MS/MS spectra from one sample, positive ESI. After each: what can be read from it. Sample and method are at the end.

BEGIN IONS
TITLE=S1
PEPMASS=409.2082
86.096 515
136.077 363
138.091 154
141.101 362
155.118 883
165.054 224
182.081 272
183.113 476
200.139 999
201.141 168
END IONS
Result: [M+H]+ of C19H28N4O6; a weak lead is Asn-Leu-Tyr, CC(C)CC(NC(=O)C(N)CC(N)=O)C(=O)NC(Cc1ccc(O)cc1)C(=O)O or something close to it. Class: Polypeptides. Retention time: 2.5 min.
Chance of each structure for C19H28N4O6 [M+H]+: Asn-Leu-Tyr, CC(C)CC(NC(=O)C(N)CC(N)=O)C(=O)NC(Cc1ccc(O)cc1)C(=O)O, p=0.42 | Asn-Ile-Tyr, CCC(C)C(NC(=O)C(N)CC(N)=O)C(=O)NC(Cc1ccc(O)cc1)C(=O)O, p=0.10 | other, p=0.48
Peaks: 200.139 = C9H18N3O2+ | 183.113 = C9H15N2O2+ | 182.081 = C9H12NO3+ | 165.054 = C9H9O3+ | 155.118 = C8H15N2O+ | 141.101 = C7H13N2O+ | 138.091 = C8H12NO+ | 86.096 = C5H12N+

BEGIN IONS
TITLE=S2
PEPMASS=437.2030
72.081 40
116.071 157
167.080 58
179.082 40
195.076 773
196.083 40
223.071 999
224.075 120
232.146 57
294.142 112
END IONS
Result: Ion formula probably C20H29N4O7+. Retention time: 2.5 min.
Peaks: 223.071 = C10H11N2O4+ | 195.076 = C9H11N2O3+ | 116.071 = C5H10NO2+ | 72.081 = C4H10N+

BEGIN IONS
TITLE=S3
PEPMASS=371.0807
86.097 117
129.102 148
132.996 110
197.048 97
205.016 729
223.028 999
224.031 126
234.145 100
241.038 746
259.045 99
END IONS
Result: Reads as metal adduct ion. This scan alone may not settle the call. Retention time: 2.6 min.

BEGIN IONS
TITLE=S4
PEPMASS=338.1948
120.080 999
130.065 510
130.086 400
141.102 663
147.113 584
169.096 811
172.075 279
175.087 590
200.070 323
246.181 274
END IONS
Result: By mass alone: 147.113 C6H15N2O2+, 141.102 C7H13N2O+, 130.086 C6H12NO2+, 130.065 C9H8N+, 120.080 C8H10N+. Often a marker: 130.065 (indole methylene), 120.080 (phenylalanine immonium); isomers are possible. Retention time: 2.7 min.

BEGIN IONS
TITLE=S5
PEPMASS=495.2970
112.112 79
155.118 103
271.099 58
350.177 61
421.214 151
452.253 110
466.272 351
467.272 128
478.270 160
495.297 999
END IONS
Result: Likely formula C28H38N4O4 ([M+H]+, ion C28H39N4O4+). Class: Macrolactams. Retention time: 2.8 min.
Chance of each structure for C28H38N4O4 [M+H]+: O=C1CC2NCCCNCCCCN(CCCN1)C(=O)CCc1ccc(O)c(c1)Oc1ccc2cc1 (in silico), p=0.17 | other, p=0.83
Peaks: 495.297 = precursor | 478.270 = C28H36N3O4+ (NH3 lost) | 452.253 = C26H34N3O4+ (C2H5N lost) | 350.177 = C25H22N2+• | 271.099 = C19H13NO+• | 155.118 = C8H15N2O+ | 112.112 = C7H14N+

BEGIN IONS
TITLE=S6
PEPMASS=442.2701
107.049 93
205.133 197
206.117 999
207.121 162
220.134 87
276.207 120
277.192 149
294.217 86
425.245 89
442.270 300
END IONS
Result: Likely formula C25H35N3O4 ([M+H]+, ion C25H36N3O4+). Class: Phenols. Retention time: 3.0 min.
Chance of each structure for C25H35N3O4 [M+H]+: NCCCCN(CCCNC(=O)CCc1ccc(O)cc1)C(=O)CCc1ccc(O)cc1 (in silico), p=0.11 | O=C(CCc1ccc(O)cc1)NCCCCNCCCNC(=O)CCc1ccc(O)cc1 (in silico), p=0.05 | other, p=0.84
Peaks: 442.270 = precursor | 294.217 = C16H28N3O2+ | 276.207 = C16H26N3O+ | 220.134 = C13H18NO2+ | 206.117 = C12H16NO2+ | 205.133 = C12H17N2O+ | 107.049 = C7H7O+

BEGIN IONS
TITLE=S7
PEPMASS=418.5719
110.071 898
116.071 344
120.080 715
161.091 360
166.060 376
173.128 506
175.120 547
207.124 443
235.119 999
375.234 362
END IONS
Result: By mass alone: 110.071 C5H8N3+. Often a marker: 110.071 (histidine immonium); isomers are possible. Retention time: 3.5 min.

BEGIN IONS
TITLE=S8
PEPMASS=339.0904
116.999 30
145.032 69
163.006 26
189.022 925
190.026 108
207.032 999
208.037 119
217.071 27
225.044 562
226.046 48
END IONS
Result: Reads as siloxane background ion. Retention time: 3.9 min.

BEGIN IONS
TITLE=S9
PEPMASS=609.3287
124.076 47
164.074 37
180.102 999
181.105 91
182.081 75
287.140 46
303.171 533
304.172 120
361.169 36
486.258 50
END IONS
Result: Likely formula C33H44N4O7 ([M+H]+, ion C33H45N4O7+). Class: Tetrapyrroles and derivatives. Retention time: 4.4 min.
Chance of each structure for C33H44N4O7 [M+H]+: CCC1=C(C)C(Cc2[nH]c(Cc3[nH]c(CC4NC(=O)C(C)=C4CCO)c(C)c3CCC(=O)O)c(CCC(=O)O)c2C)NC1=O, p=0.30 | CC=C1C(=O)NC(Cc2[nH]c(Cc3[nH]c(=CC4NC(=O)C(C)C4CC)c(=CO)c3CCC(=O)O)c(CCC(=O)O)c2C)C1C, p=0.04 | CCC1C(=O)NC(Cc2[nH]c(Cc3[nH]c(C=C4NC(=O)C(C)C4CC)c(C)c3CCC(=O)O)c(CCC(=O)O)c2C)C1=CO, p=0.04 | other, p=0.62
Peaks: 486.258 = C26H36N3O6+ | 303.171 = C17H23N2O3+ | 182.081 = C9H12NO3+ | 180.102 = C10H14NO2+ | 124.076 = C7H10NO+

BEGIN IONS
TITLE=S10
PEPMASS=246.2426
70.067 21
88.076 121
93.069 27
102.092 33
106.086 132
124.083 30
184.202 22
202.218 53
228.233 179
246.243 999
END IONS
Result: Composition C14H32NO2+; not identified further. This scan alone may not settle the call. Retention time: 4.5 min.
Peaks: 246.243 = precursor | 93.069 = C7H9+

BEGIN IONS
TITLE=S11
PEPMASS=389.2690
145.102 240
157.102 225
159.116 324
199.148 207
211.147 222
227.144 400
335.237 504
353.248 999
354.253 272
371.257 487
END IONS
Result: Tentatively 7-Ketodeoxycholic acid, CC(CCC(=O)O)C1CCC2C3C(=O)CC4CC(O)CCC4(C)C3CC(O)C12C (C24H38O5, [M+H-H2O]+). Class: Steroids and steroid derivatives. Retention time: 4.6 min.
Chance of each structure: 7-Ketodeoxycholic acid, CC(CCC(=O)O)C1CCC2C3C(=O)CC4CC(O)CCC4(C)C3CC(O)C12C as [M+H-H2O]+, p=0.67 | CC(CCC(=O)O)C1CCC2C3=CCC4CC(O)CCC4(C)C3=CC(O)C21C as [M+H]+, p=0.04 | other, p=0.29
Peaks: 371.257 = C24H35O3+ (H2O lost) | 353.248 = C24H33O2+ (2 H2O lost) | 335.237 = C24H31O+ (3 H2O lost) | 211.147 = C16H19+ | 199.148 = C15H19+ | 159.116 = C12H15+ | 145.102 = C11H13+

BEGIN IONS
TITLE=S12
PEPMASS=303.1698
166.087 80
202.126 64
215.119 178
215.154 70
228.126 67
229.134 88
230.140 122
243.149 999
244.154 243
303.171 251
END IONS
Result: [M+H]+ of C17H22N2O3; a weak lead is CCC1=C(C)C(=O)NC1=Cc1[nH]c(C)c(CCC(=O)O)c1C or something close to it. Class: Tetrapyrroles and derivatives. Retention time: 4.8 min.
Chance of each structure for C17H22N2O3 [M+H]+: CCC1=C(C)C(=O)NC1=Cc1[nH]c(C)c(CCC(=O)O)c1C, p=0.20 | CCC1=C(CC)C(=Cc2[nH]cc(CCC(=O)O)c2C)NC1=O, p=0.04 | CCC1=C(C)C(=O)NC1=Cc1cc(C)c(CCCC(=O)O)[nH]1, p=0.03 | other, p=0.73
Peaks: 303.171 = precursor | 243.149 = C15H19N2O+ (C2H4O2 lost) | 215.154 = C14H19N2+ (C3H4O3 lost)

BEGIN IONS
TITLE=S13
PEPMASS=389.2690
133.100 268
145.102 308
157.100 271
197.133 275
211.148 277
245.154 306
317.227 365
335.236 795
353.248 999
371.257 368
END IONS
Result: [M+H-H2O]+ of C24H38O5, probably 7-Ketodeoxycholic acid, CC(CCC(=O)O)C1CCC2C3C(=O)CC4CC(O)CCC4(C)C3CC(O)C12C. Class: Steroids and steroid derivatives. Retention time: 4.9 min.
Chance of each structure: 7-Ketodeoxycholic acid, CC(CCC(=O)O)C1CCC2C3C(=O)CC4CC(O)CCC4(C)C3CC(O)C12C as [M+H-H2O]+, p=0.74 | 9(11),(5beta)-Cholenic acid-3alpha-ol-12-one, CC(CCC(=O)O)C1CCC2C3CCC4CC(O)CCC4(C)C3=CC(=O)C12C as [M+H]+, p=0.04 | other, p=0.22
Peaks: 371.257 = C24H35O3+ (H2O lost) | 353.248 = C24H33O2+ (2 H2O lost) | 335.236 = C24H31O+ (3 H2O lost) | 317.227 = C24H29+ (H8O4 lost) | 245.154 = C16H21O2+ | 211.148 = C16H19+ | 197.133 = C15H17+ | 145.102 = C11H13+ | 133.100 = C10H13+

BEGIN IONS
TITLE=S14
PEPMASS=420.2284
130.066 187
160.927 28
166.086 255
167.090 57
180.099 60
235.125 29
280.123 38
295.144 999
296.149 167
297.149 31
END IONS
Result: Ion formula probably C25H30N3O3+. Retention time: 5.1 min.
Peaks: 295.144 = C18H19N2O2+ | 166.086 = C9H12NO2+ | 130.066 = C9H8N+

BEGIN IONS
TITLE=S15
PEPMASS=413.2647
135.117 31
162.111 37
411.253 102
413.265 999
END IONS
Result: Ion formula probably C24H38NaO4+. This scan alone may not settle the call. Retention time: 5.4 min.

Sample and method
Source: Acinonyx jubatus
Mass spectrometer: maXis
Run details: treatment: diet transition phase 2; method: C18 UHPLC, maXis Q-TOF, positive mode; extract: 50% methanol; material: feces
Dataset: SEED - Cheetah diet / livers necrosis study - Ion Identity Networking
